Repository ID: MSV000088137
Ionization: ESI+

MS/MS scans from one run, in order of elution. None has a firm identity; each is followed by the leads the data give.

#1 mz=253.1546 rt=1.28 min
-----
• 253.154 → 100 "C13H21N2O3+ (precursor)";
• 156.077 → 74;
• 110.071 → 70;
• 208.134 → 49 "C12H18NO2+ (loss of CH3NO)";
• 84.081 → 37 "C5H10N+";
• 124.076 → 36 "C7H10NO+";
• 164.071 → 29 "C9H10NO2+ (loss of C4H11NO)";
• 72.081 → 25 "C4H10N+";
• 160.112 → 25 "C11H14N+ (loss of C2H7NO3)";
• 87.044 → 24 "C4H7O2+";
• 112.076 → 22;
• 70.065 → 20 "C4H8N+";
• 140.071 → 16 "C7H10NO2+";
• 81.034 → 15 "C5H5O+"
-----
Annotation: Ion formula probably C13H21N2O3+. This scan alone may not settle the call. (p = 0.75)

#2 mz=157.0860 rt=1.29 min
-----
• 97.065 → 100 "C6H9O+ (loss of C2H4O2)";
• 125.003 → 46;
• 106.992 → 43;
• 111.081 → 28 "C7H11O+ (loss of CH2O2)";
• 69.070 → 24 "C5H9+ (loss of C3H4O3)";
• 128.951 → 23;
• 97.008 → 20;
• 57.034 → 17 "C3H5O+";
• 93.070 → 16 "C7H9+ (loss of CH2O2 + H2O)";
• 139.076 → 15 "C8H11O2+ (loss of H2O)";
• 55.935 → 12;
• 141.091 → 11;
• 95.086 → 11 "C7H11+ (loss of CH2O3)";
• 135.946 → 10
-----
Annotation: C8H13O3+; most likely C8H12O3 as [M+H]+. No structure assigned. (p = 0.75)

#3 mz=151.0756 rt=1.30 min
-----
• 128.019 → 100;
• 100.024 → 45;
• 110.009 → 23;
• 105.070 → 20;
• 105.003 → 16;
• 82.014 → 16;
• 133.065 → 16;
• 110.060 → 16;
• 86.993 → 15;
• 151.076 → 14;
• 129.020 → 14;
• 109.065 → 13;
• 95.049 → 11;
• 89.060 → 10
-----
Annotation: Composition C9H11O2+; not identified further. Some main peaks are unassigned, so the spectrum may be mixed.

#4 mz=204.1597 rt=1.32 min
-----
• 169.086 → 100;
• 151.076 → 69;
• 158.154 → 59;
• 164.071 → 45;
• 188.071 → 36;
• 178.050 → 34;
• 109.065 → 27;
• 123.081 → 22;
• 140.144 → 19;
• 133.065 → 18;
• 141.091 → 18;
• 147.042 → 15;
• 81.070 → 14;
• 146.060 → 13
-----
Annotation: Ion formula probably C10H22NO3+. Some main peaks are unassigned, so the spectrum may be mixed.

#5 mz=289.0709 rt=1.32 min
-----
• 261.076 → 100 "C14H13O5+ (loss of CO)";
• 243.065 → 100 "C14H11O4+ (loss of CH2O2)";
• 215.071 → 59 "C13H11O3+ (loss of C2H2O3)";
• 201.055 → 44 "C12H9O3+ (loss of C3H4O3)";
• 289.071 → 41 "C15H13O6+ (precursor)";
• 217.086 → 40 "C13H13O3+ (loss of C2O3)";
• 81.034 → 24 "C5H5O+";
• 187.076 → 20 "C12H11O2+";
• 271.060 → 18 "C15H11O5+ (loss of H2O)";
• 144.139 → 16;
• 272.091 → 15;
• 244.069 → 15;
• 229.050 → 13 "C13H9O4+ (loss of C2H4O2)";
• 130.050 → 13
-----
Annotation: C15H13O6+; most likely C15H12O6 as [M+H]+. No structure assigned. (p = 0.85)

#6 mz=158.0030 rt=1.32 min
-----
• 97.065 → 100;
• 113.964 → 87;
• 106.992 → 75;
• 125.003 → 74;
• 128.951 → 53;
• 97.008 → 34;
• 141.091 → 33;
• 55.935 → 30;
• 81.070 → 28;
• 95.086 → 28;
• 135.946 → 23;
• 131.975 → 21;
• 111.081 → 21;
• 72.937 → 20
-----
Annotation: Likely iron adduct ion: FeC5H10O2+. (p = 0.97)

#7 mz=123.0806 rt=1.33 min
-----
• 123.081 → 100 "C8H11O+ (precursor)";
• 95.086 → 35 "C7H11+ (loss of CO)";
• 67.055 → 29 "C5H7+ (loss of C3H4O)";
• 81.070 → 16 "C6H9+ (loss of C2H2O)";
• 79.054 → 13 "C6H7+ (loss of C2H4O)";
• 95.049 → 13 "C6H7O+ (loss of C2H4)";
• 93.070 → 11 "C7H9+ (loss of CH2O)";
• 96.044 → 8;
• 79.018 → 7 "C5H3O+ (loss of C3H8)";
• 105.070 → 5 "C8H9+ (loss of H2O)";
• 55.055 → 5 "C4H7+ (loss of C4H4O)";
• 100.024 → 4;
• 70.013 → 4;
• 94.065 → 4
-----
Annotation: C8H11O+; most likely C8H10O as [M+H]+. No structure assigned. (p = 0.84)

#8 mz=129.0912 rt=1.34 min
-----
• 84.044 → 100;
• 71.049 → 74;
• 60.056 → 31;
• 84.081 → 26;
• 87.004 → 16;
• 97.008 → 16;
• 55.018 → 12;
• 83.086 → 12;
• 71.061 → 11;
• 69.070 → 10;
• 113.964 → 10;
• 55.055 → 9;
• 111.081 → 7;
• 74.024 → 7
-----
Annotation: Losses from the precursor: CH2O2 to 83.086, C2H4O2 to 69.070. By mass alone: 111.081 C7H11O+, 84.081 C5H10N+, 84.044 C4H6NO+, 83.086 C6H11+, 71.061 C3H7N2+, 71.049 C4H7O+, 69.070 C5H9+, 55.055 C4H7+, 55.018 C3H3O+. Commonly read as 84.081 (lysine or pipecolate immonium), 84.044 (glutamate or glutamine fragment), though other structures fit.
